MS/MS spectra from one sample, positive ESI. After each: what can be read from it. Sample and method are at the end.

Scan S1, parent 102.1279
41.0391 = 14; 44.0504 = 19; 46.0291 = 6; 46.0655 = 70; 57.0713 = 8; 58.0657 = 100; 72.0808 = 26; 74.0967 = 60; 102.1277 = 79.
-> Likely Triethylamine, CCN(CC)CC (C6H15N, [M+H]+). Class: Organonitrogen compounds.
Fragment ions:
- m/z 102.1277 C6H16N+ (precursor)
- m/z 74.0967 C4H12N+ (C2H4 lost)
- m/z 72.0808 C4H10N+ (C2H6 lost)
- m/z 58.0657 C3H8N+ (C3H8 lost)
- m/z 46.0655 C2H8N+ (C4H8 lost)
- m/z 41.0391 C3H5+ (C3H11N lost)
Structure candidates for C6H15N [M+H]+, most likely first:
- Triethylamine, CCN(CC)CC, p=0.80
- none of these, p=0.20

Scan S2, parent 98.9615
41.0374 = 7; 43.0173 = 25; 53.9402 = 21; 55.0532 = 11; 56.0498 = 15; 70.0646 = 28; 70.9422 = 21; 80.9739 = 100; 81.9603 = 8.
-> Likely inorganic or metal-containing ion.

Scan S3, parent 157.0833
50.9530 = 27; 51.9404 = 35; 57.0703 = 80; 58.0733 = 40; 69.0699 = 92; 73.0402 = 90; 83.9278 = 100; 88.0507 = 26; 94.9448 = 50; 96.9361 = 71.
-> By mass alone: 57.0703 C4H9+.

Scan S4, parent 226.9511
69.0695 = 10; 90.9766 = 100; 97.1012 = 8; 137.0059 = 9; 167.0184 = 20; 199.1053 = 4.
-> Unknown.

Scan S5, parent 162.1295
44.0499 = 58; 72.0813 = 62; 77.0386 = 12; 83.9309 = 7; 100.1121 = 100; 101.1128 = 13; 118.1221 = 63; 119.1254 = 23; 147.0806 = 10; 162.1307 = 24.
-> By mass alone: 100.1121 C6H14N+, 77.0386 C6H5+, 44.0499 C2H6N+.

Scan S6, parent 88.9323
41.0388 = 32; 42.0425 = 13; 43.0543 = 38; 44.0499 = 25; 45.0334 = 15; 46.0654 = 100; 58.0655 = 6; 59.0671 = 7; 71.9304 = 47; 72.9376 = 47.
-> Likely iron adduct ion: FeHO2+.

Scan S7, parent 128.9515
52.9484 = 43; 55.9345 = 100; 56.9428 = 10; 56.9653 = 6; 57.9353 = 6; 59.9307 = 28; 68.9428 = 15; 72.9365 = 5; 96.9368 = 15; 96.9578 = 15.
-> Likely inorganic or metal-containing ion.

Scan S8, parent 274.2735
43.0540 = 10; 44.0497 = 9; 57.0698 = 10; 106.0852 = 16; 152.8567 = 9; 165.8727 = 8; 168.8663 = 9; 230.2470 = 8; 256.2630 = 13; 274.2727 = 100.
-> Tentatively Lauryldiethanolamine, CCCCCCCCCCCCN(CCO)CCO or a related isomer (C16H35NO2, [M+H]+).

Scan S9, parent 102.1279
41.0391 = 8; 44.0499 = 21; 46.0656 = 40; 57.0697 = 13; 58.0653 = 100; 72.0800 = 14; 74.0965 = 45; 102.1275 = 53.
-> Likely Triethylamine, CCN(CC)CC (C6H15N, [M+H]+). Class: Organonitrogen compounds.
Fragment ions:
- m/z 102.1275 C6H16N+ (precursor)
- m/z 74.0965 C4H12N+ (C2H4 lost)
- m/z 72.0800 C4H10N+ (C2H6 lost)
- m/z 58.0653 C3H8N+ (C3H8 lost)
- m/z 57.0697 C4H9+ (C2H7N lost)
- m/z 46.0656 C2H8N+ (C4H8 lost)
- m/z 44.0499 C2H6N+ (C4H10 lost)
- m/z 41.0391 C3H5+ (C3H11N lost)
Structure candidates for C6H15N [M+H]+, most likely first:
- Triethylamine, CCN(CC)CC, p=0.80
- none of these, p=0.20

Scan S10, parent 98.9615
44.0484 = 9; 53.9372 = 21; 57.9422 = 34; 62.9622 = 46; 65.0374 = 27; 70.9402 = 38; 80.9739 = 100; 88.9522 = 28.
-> Likely inorganic or metal-containing ion.

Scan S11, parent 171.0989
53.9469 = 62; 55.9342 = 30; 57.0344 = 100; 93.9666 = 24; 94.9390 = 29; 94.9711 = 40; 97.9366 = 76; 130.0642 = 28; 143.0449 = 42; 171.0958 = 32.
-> No annotation.

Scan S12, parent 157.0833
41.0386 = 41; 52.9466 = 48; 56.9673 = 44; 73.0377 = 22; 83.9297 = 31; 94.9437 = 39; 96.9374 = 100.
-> Likely inorganic or metal-containing ion. This scan alone may not settle the call.

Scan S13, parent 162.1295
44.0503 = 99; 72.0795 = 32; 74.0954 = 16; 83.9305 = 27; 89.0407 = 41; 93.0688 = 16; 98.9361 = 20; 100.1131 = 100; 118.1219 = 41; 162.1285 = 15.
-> No confident match or formula.

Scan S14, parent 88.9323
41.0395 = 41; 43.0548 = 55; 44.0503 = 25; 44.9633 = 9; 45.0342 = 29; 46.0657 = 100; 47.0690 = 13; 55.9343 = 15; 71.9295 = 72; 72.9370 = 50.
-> Likely iron adduct ion: FeHO2+.

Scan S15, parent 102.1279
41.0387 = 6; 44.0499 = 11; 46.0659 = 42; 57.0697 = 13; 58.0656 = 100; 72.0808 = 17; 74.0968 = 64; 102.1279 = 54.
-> Likely Triethylamine, CCN(CC)CC (C6H15N, [M+H]+). Class: Organonitrogen compounds.
Fragment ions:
- m/z 102.1279 C6H16N+ (precursor)
- m/z 74.0968 C4H12N+ (C2H4 lost)
- m/z 72.0808 C4H10N+ (C2H6 lost)
- m/z 58.0656 C3H8N+ (C3H8 lost)
- m/z 57.0697 C4H9+ (C2H7N lost)
- m/z 46.0659 C2H8N+ (C4H8 lost)
- m/z 44.0499 C2H6N+ (C4H10 lost)
- m/z 41.0387 C3H5+ (C3H11N lost)
Structure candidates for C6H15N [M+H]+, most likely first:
- Triethylamine, CCN(CC)CC, p=0.80
- none of these, p=0.20

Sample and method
Organism: Homo sapiens
Mass spectrometer: 6545 Q-TOF LC/MS
Study: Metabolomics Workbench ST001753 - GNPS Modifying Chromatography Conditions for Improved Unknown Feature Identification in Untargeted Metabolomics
Tags: GNPS
Accession: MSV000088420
